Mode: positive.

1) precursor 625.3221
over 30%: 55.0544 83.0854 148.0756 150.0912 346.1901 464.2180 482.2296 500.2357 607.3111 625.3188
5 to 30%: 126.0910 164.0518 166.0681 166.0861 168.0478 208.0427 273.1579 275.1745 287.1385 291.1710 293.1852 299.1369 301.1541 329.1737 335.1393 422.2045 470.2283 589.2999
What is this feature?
Ion C33H45N4O8+, likely [M+H]+ of C33H44N4O8; structure open. This scan alone may not settle the call. RT 350 s.
Peaks:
- 55.0544 C4H7+
- 83.0854 C6H11+
- 126.0910 C7H12NO+
- 148.0756 C9H10NO+
- 150.0912 C9H12NO+
- 166.0861 C9H12NO2+
- 273.1579 C16H21N2O2+
- 275.1745 C16H23N2O2+
- 287.1385 C16H19N2O3+
- 291.1710 C16H23N2O3+
- 293.1852 C16H25N2O3+
- 299.1369 C14H21NO6+•
- 301.1541 C17H21N2O3+
- 329.1737 C20H25O4+
- 335.1393 C20H19N2O3+
- 346.1901 C22H24N3O+
- 464.2180 C26H30N3O5+
- 470.2283 C25H32N3O6+
- 500.2357 C26H34N3O7+
- 589.2999 C33H41N4O6+
- 607.3111 C33H43N4O7+
- 625.3188 precursor

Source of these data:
Source: Mus musculus
Instrument: Q Exactive
Title: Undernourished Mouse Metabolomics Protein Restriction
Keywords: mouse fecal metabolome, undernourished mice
